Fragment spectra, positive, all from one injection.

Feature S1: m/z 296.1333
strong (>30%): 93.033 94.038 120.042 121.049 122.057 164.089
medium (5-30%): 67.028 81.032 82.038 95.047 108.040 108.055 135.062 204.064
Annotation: Likely N6,N6-Dimethyladenosine, CN(C)c1ncnc2c1ncn2C1OC(CO)C(O)C1O (C12H17N5O4, [M+H]+). Confidence 0.74. RT 40 s.
Fragment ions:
67.028: C3H3N2+
93.033: C6H5O+
94.038: C4H4N3+
108.055: C5H6N3+
Chance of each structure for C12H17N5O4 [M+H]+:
0.74 N6,N6-Dimethyladenosine, CN(C)c1ncnc2c1ncn2C1OC(CO)C(O)C1O
0.26 other

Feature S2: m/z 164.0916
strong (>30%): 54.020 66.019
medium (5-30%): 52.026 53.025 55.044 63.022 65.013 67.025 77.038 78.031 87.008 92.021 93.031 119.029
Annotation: [M+H]+ of C7H9N5; best candidate, uncertain: 6-dimethylaminopurine, CN(C)c1ncnc2nc[nH]c12. A better scan would help confirm this. Confidence 0.66. RT 41 s.
Fragment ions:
65.013: C3HN2+ loss of C4H9N3
Chance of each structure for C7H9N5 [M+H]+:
0.66 6-dimethylaminopurine, CN(C)c1ncnc2nc[nH]c12
0.03 N,N-dimethylpurin-4-amine, CN(C)C12N=CN=CC1=NC=N2
0.31 other

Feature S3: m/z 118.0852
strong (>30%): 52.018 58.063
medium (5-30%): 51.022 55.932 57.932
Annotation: Ion formula C5H12NO2+; adduct and structure open. A better scan would help confirm this. Much of the strong signal is not assigned to this ion. RT 41 s.

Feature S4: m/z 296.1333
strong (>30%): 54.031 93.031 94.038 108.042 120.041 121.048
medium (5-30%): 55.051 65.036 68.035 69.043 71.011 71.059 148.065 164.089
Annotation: Likely N6,N6-Dimethyladenosine, CN(C)c1ncnc2c1ncn2C1OC(CO)C(O)C1O (C12H17N5O4, [M+H]+). Confidence 0.72. RT 41 s.
Fragment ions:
71.059: C3H7N2+
Chance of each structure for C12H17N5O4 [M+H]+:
0.72 N6,N6-Dimethyladenosine, CN(C)c1ncnc2c1ncn2C1OC(CO)C(O)C1O
0.28 other

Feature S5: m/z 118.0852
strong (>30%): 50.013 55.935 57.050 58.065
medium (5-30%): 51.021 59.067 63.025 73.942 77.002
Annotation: Ion formula C5H12NO2+; adduct and structure open. A better scan would help confirm this. Much of the strong signal is not assigned to this ion. RT 43 s.

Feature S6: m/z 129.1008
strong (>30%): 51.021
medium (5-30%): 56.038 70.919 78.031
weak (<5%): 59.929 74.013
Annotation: Ion formula probably C6H13N2O+. A better scan would help confirm this. Confidence 0.72. RT 43 s.
Fragment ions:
51.021: C4H3+ loss of C2H10N2O

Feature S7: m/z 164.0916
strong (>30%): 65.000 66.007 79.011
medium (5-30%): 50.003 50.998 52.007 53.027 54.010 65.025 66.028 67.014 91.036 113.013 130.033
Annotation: Ion C7H10N5+, likely [M+H]+ of C7H9N5; structure open. Confidence 0.73. RT 47 s.
Fragment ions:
50.003: C3N+
Chance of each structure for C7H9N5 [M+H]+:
0.11 6-dimethylaminopurine, CN(C)c1ncnc2nc[nH]c12
0.03 N-ethyl-7H-purin-6-amine, CCNc1ncnc2nc[nH]c12
0.86 other

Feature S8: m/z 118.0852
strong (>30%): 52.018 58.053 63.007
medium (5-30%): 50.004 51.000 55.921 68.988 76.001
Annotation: Ion formula probably C5H12NO2+. Much of the strong signal is not assigned to this ion. RT 48 s.

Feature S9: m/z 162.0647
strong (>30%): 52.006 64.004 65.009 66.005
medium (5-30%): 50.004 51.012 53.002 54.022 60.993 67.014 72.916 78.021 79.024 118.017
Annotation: Ion C8H8N3O+, likely [M+H]+ of C8H7N3O; structure open. A better scan would help confirm this. Confidence 0.80. RT 48 s.
Fragment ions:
53.002: C3HO+
Chance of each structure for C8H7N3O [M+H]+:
0.13 1-([1,2,4]triazolo[1,5-a]pyridin-2-yl)ethanone, CC(=O)c1nc2ccccn2n1
0.87 other

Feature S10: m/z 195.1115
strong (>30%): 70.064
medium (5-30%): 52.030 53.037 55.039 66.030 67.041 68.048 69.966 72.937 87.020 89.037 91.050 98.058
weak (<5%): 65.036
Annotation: [M+H]+ of C10H14N2O2; a weak lead is O=C1C2CCCN2C(=O)C2CCCN12 or something close to it. A better scan would help confirm this. Confidence 0.57. RT 51 s.
Fragment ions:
68.048: C4H6N+
70.064: C4H8N+
91.050: C2H7N2O2+
Chance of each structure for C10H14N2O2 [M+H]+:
0.57 O=C1C2CCCN2C(=O)C2CCCN12
0.04 C=CCC1NC(=O)C2CCCN2C1=O
0.39 other

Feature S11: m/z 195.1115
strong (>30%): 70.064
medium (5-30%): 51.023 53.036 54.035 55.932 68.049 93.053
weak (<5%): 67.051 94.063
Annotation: [M+H]+ of C10H14N2O2; probably O=C1C2CCCN2C(=O)C2CCCN12 or a near isomer. Confidence 0.71. RT 51 s.
Fragment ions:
51.023: C4H3+
54.035: C3H4N+
68.049: C4H6N+
70.064: C4H8N+
94.063: C6H8N+
Chance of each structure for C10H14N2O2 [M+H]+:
0.71 O=C1C2CCCN2C(=O)C2CCCN12
0.05 C=CCC1NC(=O)C2CCCN2C1=O
0.24 other

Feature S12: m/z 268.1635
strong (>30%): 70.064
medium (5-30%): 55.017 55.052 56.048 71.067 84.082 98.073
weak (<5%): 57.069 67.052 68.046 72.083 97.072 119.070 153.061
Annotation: Ion formula probably C13H22N3O3+. Another ion of the same compound would help confirm this. Confidence 0.66. RT 51 s.
Fragment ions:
55.017: C3H3O+
55.052: C4H7+
56.048: C3H6N+
70.064: C4H8N+
84.082: C5H10N+

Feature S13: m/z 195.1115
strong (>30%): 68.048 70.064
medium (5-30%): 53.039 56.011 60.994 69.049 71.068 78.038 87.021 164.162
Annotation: [M+H]+ of C10H14N2O2; probably O=C1C2CCCN2C(=O)C2CCCN12 or a near isomer. Confidence 0.71. RT 52 s.
Fragment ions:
53.039: C4H5+
56.011: C2H2NO+
68.048: C4H6N+
70.064: C4H8N+
Chance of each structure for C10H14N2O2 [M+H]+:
0.71 O=C1C2CCCN2C(=O)C2CCCN12
0.05 C=CCC1NC(=O)C2CCCN2C1=O
0.24 other

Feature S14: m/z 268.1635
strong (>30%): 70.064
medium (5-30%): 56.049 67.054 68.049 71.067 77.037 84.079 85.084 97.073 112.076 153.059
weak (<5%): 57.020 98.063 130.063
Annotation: Ion formula probably C13H22N3O3+. Another ion of the same compound would help confirm this. Confidence 0.70. RT 52 s.
Fragment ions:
56.049: C3H6N+
67.054: C5H7+
68.049: C4H6N+
70.064: C4H8N+
77.037: C6H5+
84.079: C5H10N+
112.076: C6H10NO+

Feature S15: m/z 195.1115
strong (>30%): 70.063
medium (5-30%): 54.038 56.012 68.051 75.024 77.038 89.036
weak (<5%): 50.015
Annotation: [M+H]+ of C10H14N2O2; probably O=C1C2CCCN2C(=O)C2CCCN12 or a near isomer. Confidence 0.70. RT 53 s.
Fragment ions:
56.012: C2H2NO+
70.063: C4H8N+
77.038: C6H5+
89.036: C2H5N2O2+
Chance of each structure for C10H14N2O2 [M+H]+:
0.70 O=C1C2CCCN2C(=O)C2CCCN12
0.05 C=CCC1NC(=O)C2CCCN2C1=O
0.25 other

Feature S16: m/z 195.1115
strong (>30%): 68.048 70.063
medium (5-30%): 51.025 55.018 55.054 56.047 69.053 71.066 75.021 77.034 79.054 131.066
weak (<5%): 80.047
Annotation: [M+H]+ of C10H14N2O2; a weak lead is O=C1C2CCCN2C(=O)C2CCCN12 or something close to it. Confidence 0.59. RT 53 s.
Fragment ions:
55.018: C3H3O+
55.054: C4H7+
68.048: C4H6N+
70.063: C4H8N+
79.054: C6H7+
Chance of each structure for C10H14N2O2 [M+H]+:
0.59 O=C1C2CCCN2C(=O)C2CCCN12
0.04 C=CCC1NC(=O)C2CCCN2C1=O
0.37 other

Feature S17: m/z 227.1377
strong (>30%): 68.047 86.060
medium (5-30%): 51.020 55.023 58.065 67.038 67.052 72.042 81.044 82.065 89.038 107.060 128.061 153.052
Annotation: Ion C11H19N2O3+, likely [M+H]+ of C11H18N2O3; structure open. RT 53 s.

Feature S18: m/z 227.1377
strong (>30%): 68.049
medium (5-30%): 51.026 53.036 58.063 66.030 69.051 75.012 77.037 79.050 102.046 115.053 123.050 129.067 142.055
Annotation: [M+H]+ of C11H18N2O3; a weak lead is cyclo(L-Leu-L-4-Hyp), CC(C)CC1NC(=O)C2CC(O)CN2C1=O or something close to it. Class: Carboxylic acids and derivatives. A better scan would help confirm this. Confidence 0.58. RT 55 s.
Fragment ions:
68.049: C4H6N+
77.037: C6H5+
115.053: C9H7+
129.067: C5H9N2O2+ loss of C6H10O
Chance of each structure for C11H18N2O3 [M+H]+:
0.21 cyclo(L-Leu-L-4-Hyp), CC(C)CC1NC(=O)C2CC(O)CN2C1=O
0.05 CC(C)CC1NC(=O)C2C(O)CCN2C1=O
0.04 CCC(C)C1NC(=O)C2CC(O)CN2C1=O
0.04 CCC(C)C1NC(=O)C2C(O)CCN2C1=O
0.66 other

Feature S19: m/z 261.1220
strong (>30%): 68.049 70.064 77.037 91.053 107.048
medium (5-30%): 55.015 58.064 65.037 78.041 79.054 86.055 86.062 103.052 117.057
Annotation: [M+H]+ of C14H16N2O3; a weak lead is cyclo(tyrosyl-prolyl), O=C1NC(Cc2ccc(O)cc2)C(=O)N2CCCC12 or something close to it. Class: Carboxylic acids and derivatives. Confidence 0.63. RT 55 s.
Fragment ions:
58.064: C3H8N+
65.037: C5H5+
68.049: C4H6N+
70.064: C4H8N+
77.037: C6H5+
79.054: C6H7+
91.053: C7H7+
103.052: C8H7+
107.048: C7H7O+
Chance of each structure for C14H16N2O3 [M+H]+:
0.63 cyclo(tyrosyl-prolyl), O=C1NC(Cc2ccc(O)cc2)C(=O)N2CCCC12
0.03 O=C1C2CCCN2C(=O)C(Cc2ccccc2)N1O (in silico)
0.34 other

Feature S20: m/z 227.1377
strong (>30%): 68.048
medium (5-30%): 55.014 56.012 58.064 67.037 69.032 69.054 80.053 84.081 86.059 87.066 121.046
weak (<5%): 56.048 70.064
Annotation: [M+H]+ of C11H18N2O3; a weak lead is cyclo(L-Leu-L-4-Hyp), CC(C)CC1NC(=O)C2CC(O)CN2C1=O or something close to it. Class: Carboxylic acids and derivatives. Confidence 0.60. RT 56 s.
Fragment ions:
56.012: C2H2NO+
56.048: C3H6N+
58.064: C3H8N+
68.048: C4H6N+
69.032: C4H5O+
70.064: C4H8N+
84.081: C5H10N+
86.059: C4H8NO+
Chance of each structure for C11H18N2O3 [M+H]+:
0.22 cyclo(L-Leu-L-4-Hyp), CC(C)CC1NC(=O)C2CC(O)CN2C1=O
0.06 CC(C)CC1NC(=O)C2C(O)CCN2C1=O
0.04 CCC(C)C1NC(=O)C2CC(O)CN2C1=O
0.04 CCC(C)C1NC(=O)C2C(O)CCN2C1=O
0.64 other

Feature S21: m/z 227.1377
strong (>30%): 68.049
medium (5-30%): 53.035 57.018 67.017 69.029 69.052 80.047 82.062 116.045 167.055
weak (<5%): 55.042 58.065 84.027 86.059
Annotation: [M+H]+ of C11H18N2O3; a weak lead is cyclo(L-Leu-L-4-Hyp), CC(C)CC1NC(=O)C2CC(O)CN2C1=O or something close to it. A better scan would help confirm this. Confidence 0.58. RT 57 s.
Fragment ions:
67.017: C4H3O+
68.049: C4H6N+
Chance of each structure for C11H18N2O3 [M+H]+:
0.21 cyclo(L-Leu-L-4-Hyp), CC(C)CC1NC(=O)C2CC(O)CN2C1=O
0.05 CC(C)CC1NC(=O)C2C(O)CCN2C1=O
0.04 CCC(C)C1NC(=O)C2CC(O)CN2C1=O
0.04 CCC(C)C1NC(=O)C2C(O)CCN2C1=O
0.66 other

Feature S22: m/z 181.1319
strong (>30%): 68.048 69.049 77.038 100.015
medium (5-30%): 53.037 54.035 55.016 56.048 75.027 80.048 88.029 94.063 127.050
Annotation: Ion formula C10H17N2O+; adduct and structure open. A better scan would help confirm this. Confidence 0.94. RT 58 s.
Fragment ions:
53.037: C4H5+
54.035: C3H4N+
56.048: C3H6N+
68.048: C4H6N+
77.038: C6H5+
80.048: C5H6N+
94.063: C6H8N+ loss of C4H9NO

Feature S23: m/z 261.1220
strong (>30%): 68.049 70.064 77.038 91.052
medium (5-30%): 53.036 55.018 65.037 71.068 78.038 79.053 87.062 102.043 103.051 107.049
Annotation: [M+H]+ of C14H16N2O3; a weak lead is cyclo(tyrosyl-prolyl), O=C1NC(Cc2ccc(O)cc2)C(=O)N2CCCC12 or something close to it. Confidence 0.63. RT 58 s.
Fragment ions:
55.018: C3H3O+
65.037: C5H5+
68.049: C4H6N+
70.064: C4H8N+
77.038: C6H5+
79.053: C6H7+
91.052: C7H7+
103.051: C3H7N2O2+
107.049: C7H7O+
Chance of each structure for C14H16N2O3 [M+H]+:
0.63 cyclo(tyrosyl-prolyl), O=C1NC(Cc2ccc(O)cc2)C(=O)N2CCCC12
0.03 O=C1C2CCCN2C(=O)C(Cc2ccccc2)N1O (in silico)
0.34 other

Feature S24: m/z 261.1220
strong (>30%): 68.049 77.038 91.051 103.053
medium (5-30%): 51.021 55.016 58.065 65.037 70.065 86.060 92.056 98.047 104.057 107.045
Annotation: [M+H]+ of C14H16N2O3; a weak lead is cyclo(tyrosyl-prolyl), O=C1NC(Cc2ccc(O)cc2)C(=O)N2CCCC12 or something close to it. Class: Carboxylic acids and derivatives. Confidence 0.62. RT 59 s.
Fragment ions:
51.021: C4H3+
58.065: C3H8N+
65.037: C5H5+
68.049: C4H6N+
70.065: C4H8N+
77.038: C6H5+
86.060: C4H8NO+
91.051: C2H7N2O2+
103.053: C8H7+
107.045: C2H7N2O3+
Chance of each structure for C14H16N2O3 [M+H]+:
0.62 cyclo(tyrosyl-prolyl), O=C1NC(Cc2ccc(O)cc2)C(=O)N2CCCC12
0.03 O=C1C2CCCN2C(=O)C(Cc2ccccc2)N1O (in silico)
0.35 other

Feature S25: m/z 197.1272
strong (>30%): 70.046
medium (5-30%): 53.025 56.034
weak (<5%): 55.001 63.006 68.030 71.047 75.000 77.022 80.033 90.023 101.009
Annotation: Ion formula probably C10H17N2O2+. A better scan would help confirm this. Much of the strong signal is not assigned to this ion. RT 59 s.

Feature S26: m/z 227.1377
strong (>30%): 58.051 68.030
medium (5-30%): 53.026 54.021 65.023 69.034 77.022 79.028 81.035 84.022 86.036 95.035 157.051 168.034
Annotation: Ion formula probably C11H19N2O3+. A better scan would help confirm this. Much of the strong signal is not assigned to this ion. RT 59 s.

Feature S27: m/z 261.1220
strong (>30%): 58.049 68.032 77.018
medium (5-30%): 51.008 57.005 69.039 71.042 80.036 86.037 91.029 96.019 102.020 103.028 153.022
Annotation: Ion formula C14H17N2O3+; adduct and structure open. A better scan would help confirm this. Much of the strong signal is not assigned to this ion. RT 59 s.

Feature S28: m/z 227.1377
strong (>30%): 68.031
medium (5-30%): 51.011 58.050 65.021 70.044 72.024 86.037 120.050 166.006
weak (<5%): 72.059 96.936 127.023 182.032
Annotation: Ion formula C11H19N2O3+; adduct and structure open. A better scan would help confirm this. Much of the strong signal is not assigned to this ion. RT 60 s.

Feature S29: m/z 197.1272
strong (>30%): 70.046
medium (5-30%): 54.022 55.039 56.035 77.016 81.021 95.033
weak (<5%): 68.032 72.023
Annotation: Ion formula probably C10H17N2O2+. A better scan would help confirm this. Much of the strong signal is not assigned to this ion. RT 60 s.

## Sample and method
Organism or sample type: Antarctic bacteria
Mass spectrometer: Agilent QTOF
Preparation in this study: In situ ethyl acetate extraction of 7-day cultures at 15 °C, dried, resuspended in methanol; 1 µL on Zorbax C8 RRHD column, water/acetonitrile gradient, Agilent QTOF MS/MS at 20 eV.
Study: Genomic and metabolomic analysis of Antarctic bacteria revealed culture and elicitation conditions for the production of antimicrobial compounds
